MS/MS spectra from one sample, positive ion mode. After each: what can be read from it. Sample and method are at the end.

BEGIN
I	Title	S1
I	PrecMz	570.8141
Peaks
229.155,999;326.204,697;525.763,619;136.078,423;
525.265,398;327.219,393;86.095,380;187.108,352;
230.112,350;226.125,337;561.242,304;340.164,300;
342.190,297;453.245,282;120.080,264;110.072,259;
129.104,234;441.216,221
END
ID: Small ions: 120.080 C8H10N+. Retention 3.0 min.

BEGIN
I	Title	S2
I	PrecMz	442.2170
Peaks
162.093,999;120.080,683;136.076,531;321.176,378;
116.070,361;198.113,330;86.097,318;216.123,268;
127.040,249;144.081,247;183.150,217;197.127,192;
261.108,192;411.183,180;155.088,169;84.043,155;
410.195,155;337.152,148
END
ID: Small ions: 144.081 C10H10N+, 136.076 C8H10NO+, 127.040 C6H7O3+, 120.080 C8H10N+, 116.070 C5H10NO2+, 86.097 C5H12N+. Retention 3.1 min.

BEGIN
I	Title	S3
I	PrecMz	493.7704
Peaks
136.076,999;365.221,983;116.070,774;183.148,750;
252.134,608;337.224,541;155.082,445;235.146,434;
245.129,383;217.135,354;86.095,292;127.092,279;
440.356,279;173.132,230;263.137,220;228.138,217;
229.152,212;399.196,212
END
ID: Small ions: 173.132 C13H17+, 136.076 C8H10NO+, 116.070 C5H10NO2+. Retention 3.2 min.

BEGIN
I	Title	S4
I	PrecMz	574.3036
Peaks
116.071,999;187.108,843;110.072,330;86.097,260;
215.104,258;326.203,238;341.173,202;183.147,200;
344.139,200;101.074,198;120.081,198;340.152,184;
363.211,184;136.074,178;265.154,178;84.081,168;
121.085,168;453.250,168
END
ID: Small ions: 121.085 C5H13O3+, 120.081 C8H10N+, 116.071 C5H10NO2+, 86.097 C5H12N+, 84.081 C5H10N+. Retention 3.0 min.

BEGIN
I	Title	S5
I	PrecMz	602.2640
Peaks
217.133,999 [C13H17N2O+];120.082,380 [C8H10N+];245.126,277;86.096,275 [C5H12N+];
459.212,230;360.188,193 [C14H26N5O6+];342.121,191;244.128,181;
215.089,169 [C14H15S+];86.059,167;192.102,159 [C11H14NO2+];84.081,149 [C5H10N+];
84.042,138;129.100,132;174.127,132 [C12H16N+];340.129,130;
410.176,130;587.352,128
END
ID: C29H40N5O7S+; most likely C29H39N5O7S as [M+H]+. No structure assigned. This scan alone may not settle the call. Retention 3.2 min.
Structure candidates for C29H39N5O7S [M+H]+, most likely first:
CSCCC(NC(=O)C1CCC(=O)N1)C(=O)N1CCCC1C(=O)NC(Cc1ccccc1)C(=O)N1CCCC1C(=O)O (in silico): 0.18
other: 0.82

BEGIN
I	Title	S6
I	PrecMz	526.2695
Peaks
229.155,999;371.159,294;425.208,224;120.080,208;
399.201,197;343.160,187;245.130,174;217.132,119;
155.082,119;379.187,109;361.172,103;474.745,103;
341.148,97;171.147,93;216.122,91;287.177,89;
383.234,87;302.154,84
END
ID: Small ions: 120.080 C8H10N+. Retention 3.0 min.

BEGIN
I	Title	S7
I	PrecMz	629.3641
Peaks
183.150,999 [C10H19N2O+];129.103,603 [C6H13N2O+];86.098,518;328.222,458 [C16H30N3O4+];
155.081,447 [C7H11N2O2+];245.127,446;211.143,435;201.123,331 [C9H17N2O3+];
173.131,300;217.134,260 [C13H17N2O+];215.138,246 [C10H19N2O3+];136.075,236 [C8H10NO+];
284.143,225 [C21H18N+];229.154,222;383.227,219;340.158,205;
399.200,201;226.119,198 [C10H16N3O3+]
END
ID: Tentative composition C32H49N6O7+. This scan alone may not settle the call. Retention 3.0 min.
Structure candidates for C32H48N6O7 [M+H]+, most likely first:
CCC(C)C(NC(=O)C1CCCN1C(=O)C(Cc1ccccc1)NC(=O)C1CCCN1C(=O)CN)C(=O)NC(C(=O)O)C(C)C: 0.10
CCC(C)C(NC(=O)C(NC(=O)C1CCCN1C(=O)C(Cc1ccccc1)NC(=O)C1CCCN1C(=O)CN)C(C)C)C(=O)O: 0.04
other: 0.86

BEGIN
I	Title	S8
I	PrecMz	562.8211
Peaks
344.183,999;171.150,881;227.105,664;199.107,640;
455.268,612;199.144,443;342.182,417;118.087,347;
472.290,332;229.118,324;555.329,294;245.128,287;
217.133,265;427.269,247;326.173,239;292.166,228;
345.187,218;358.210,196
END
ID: Small ions: 171.150 C9H19N2O+, 118.087 C5H12NO2+. Retention 3.1 min.

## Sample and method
Species: Fusobacterium periodonticum
Acquired on: maXis
Run details: strain: Fusobacterium periodonticum 1_A_54/D10; time: 72 h anaerobic incubation; medium: reinforced clostridial medium with bile salts; extract: methanol; material: bacterial culture; method: polar C18 reverse phase, positive ESI, maXis Q-ToF
Dataset: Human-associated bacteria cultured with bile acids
Keywords: bacteria, cultures, bile acids, anaerobes, LC-MS/MS, metabolomics
